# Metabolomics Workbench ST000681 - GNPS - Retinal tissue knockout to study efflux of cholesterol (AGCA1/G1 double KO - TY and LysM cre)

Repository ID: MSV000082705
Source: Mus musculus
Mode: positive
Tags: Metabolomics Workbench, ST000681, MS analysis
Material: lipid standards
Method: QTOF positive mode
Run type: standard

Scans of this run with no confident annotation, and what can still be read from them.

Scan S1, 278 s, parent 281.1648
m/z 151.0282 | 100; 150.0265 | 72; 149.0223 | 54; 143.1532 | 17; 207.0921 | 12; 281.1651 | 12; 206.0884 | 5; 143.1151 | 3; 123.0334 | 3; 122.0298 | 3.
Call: Ion formula probably C16H23O4+. The selected precursor is its M+2 isotope peak.

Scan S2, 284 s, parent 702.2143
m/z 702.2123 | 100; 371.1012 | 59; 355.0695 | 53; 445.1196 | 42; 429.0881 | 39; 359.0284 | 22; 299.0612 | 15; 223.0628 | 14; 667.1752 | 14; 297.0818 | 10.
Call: Reads as siloxane background ion. Confidence 0.95.

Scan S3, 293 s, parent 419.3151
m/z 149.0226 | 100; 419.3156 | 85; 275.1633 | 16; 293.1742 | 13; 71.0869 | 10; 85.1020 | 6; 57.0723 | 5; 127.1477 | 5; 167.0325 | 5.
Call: Likely Diisononyl phthalate, CC(C)CCCCCCOC(=O)c1ccccc1C(=O)OCCCCCCC(C)C or a close isomer (C26H42O4, [M+H]+). Confidence 0.76.
Fragment ions: m/z 85.1020 C6H13+; m/z 127.1477 C9H19+; m/z 149.0226 C8H5O3+; m/z 275.1633 C17H23O3+; m/z 293.1742 C17H25O4+; m/z 419.3156 C26H43O4+ (precursor)
Chance of each structure for C26H42O4 [M+H]+: 76% Diisononyl phthalate, CC(C)CCCCCCOC(=O)c1ccccc1C(=O)OCCCCCCC(C)C; 8% Bis(3,5,5-trimethylhexyl) phthalate, CC(CCOC(=O)c1ccccc1C(=O)OCCC(C)CC(C)(C)C)CC(C)(C)C; 16% not listed

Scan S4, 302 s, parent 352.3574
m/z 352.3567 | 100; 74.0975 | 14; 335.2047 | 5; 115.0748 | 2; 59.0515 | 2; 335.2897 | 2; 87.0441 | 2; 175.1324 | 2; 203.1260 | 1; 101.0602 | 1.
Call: Low-mass fragments fit 101.0602 C5H9O2+, 87.0441 C4H7O2+. No formula scored well. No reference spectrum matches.

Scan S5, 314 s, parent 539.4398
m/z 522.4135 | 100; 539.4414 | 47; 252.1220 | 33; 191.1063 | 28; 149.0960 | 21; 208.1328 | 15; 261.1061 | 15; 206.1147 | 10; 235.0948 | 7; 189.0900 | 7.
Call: Ion formula probably C31H59N2O5+. Confidence 0.56.
Fragment ions: m/z 149.0960 C10H13O+; m/z 189.0900 C12H13O2+; m/z 191.1063 C12H15O2+; m/z 208.1328 C12H18NO2+; m/z 252.1220 C13H18NO4+; m/z 522.4135 C31H56NO5+; m/z 539.4414 C31H59N2O5+ (precursor)

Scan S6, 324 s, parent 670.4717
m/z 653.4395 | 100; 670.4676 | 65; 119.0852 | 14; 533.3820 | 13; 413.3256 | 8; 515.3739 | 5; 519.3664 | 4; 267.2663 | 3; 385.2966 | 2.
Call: Likely formula C40H60O7 ([M+NH4]+, ion C40H64NO7+). Confidence 0.79.
Fragment ions: m/z 119.0852 C9H11+; m/z 413.3256 C24H45O5+; m/z 515.3739 C32H51O5+; m/z 519.3664 C31H51O6+; m/z 533.3820 C32H53O6+; m/z 653.4395 C40H61O7+; m/z 670.4676 C40H64NO7+ (precursor)
Chance of each structure for C40H60O7 [M+NH4]+: 30% CCCCCCCCCCCCCCCCCC(=O)OCC(O)C1OC(c2ccc(C)cc2)OC2COC(c3ccc(C)cc3)OC21; 3% CCCCCCCCCCCCCCCCCC(=O)OCC(O)C1OC(c2ccc(C)c(C)c2)OC2COC(c3ccccc3)OC21 (in silico); 3% CCCCCCCCCCCCCCCC(=O)OCC(O)C1OC(c2ccc(CC)cc2)OC2COC(c3ccc(CC)cc3)OC21 (in silico); 64% not listed

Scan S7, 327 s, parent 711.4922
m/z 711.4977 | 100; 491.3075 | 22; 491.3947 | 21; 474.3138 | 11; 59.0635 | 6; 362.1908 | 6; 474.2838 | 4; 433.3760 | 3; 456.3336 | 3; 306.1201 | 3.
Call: Ion formula probably C42H67N2O7+. Another ion of the same compound would help confirm this. Confidence 0.63.
Fragment ions: m/z 306.1201 C15H18N2O5+•; m/z 362.1908 C27H24N+; m/z 474.2838 C27H40NO6+; m/z 474.3138 C32H42O3+•; m/z 491.3947 C27H55O7+; m/z 711.4977 C42H67N2O7+ (precursor)

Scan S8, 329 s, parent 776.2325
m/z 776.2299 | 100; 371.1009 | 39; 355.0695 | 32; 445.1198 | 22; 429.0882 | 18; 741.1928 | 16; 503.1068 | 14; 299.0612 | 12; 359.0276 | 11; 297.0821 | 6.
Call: Reads as siloxane background ion. Confidence 0.95.

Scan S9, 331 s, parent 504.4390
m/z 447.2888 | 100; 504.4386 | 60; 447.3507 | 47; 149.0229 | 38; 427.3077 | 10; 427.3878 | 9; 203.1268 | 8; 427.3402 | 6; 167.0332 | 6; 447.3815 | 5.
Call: The ion is C30H59NNaO3+. Another ion of the same compound would help confirm this.

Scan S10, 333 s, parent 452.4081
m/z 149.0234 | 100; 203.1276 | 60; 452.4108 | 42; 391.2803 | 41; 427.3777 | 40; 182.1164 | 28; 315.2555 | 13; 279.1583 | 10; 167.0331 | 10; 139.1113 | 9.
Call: Ion formula probably C28H54NO3+. This scan alone may not settle the call.

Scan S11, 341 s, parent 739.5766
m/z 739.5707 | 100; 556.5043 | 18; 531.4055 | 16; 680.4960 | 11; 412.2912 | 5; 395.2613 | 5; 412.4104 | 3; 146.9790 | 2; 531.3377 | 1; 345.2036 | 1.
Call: Likely formula C40H81N2O6P ([M+Na]+, ion C40H81N2NaO6P+). This scan alone may not settle the call. Confidence 0.72.
Fragment ions: m/z 556.5043 C35H67NNaO2+; m/z 680.4960 C37H72NNaO6P+; m/z 739.5707 C40H81N2NaO6P+ (precursor)

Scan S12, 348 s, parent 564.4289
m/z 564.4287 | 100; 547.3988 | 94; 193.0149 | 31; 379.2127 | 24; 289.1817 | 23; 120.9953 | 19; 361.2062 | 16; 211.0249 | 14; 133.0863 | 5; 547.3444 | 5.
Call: The ion is C30H62NO6S+. This scan alone may not settle the call.

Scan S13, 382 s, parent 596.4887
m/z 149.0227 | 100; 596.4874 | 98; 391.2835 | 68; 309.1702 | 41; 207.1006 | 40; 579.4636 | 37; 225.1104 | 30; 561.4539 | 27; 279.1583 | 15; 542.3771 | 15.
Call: Ion formula probably C35H66NO6+. Confidence 0.59.
Fragment ions: m/z 149.0227 C8H5O3+; m/z 207.1006 C12H15O3+; m/z 279.1583 C16H23O4+; m/z 309.1702 C17H25O5+; m/z 579.4636 C35H63O6+; m/z 596.4874 C35H66NO6+ (precursor)

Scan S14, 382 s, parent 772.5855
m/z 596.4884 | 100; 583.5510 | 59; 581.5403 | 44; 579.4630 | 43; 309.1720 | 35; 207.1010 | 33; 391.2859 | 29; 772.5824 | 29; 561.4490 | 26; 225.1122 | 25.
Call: Ion formula probably C43H83NO8P+. Confidence 0.62.
Fragment ions: m/z 207.1010 C12H15O3+; m/z 225.1122 C12H17O4+; m/z 309.1720 C20H23NO2+•; m/z 561.4490 C35H61O5+; m/z 772.5824 C43H83NO8P+ (precursor)

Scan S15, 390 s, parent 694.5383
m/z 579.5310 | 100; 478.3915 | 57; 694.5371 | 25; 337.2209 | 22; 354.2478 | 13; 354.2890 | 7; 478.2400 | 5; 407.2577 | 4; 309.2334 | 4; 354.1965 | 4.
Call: Ion formula probably C37H77NO8P+.
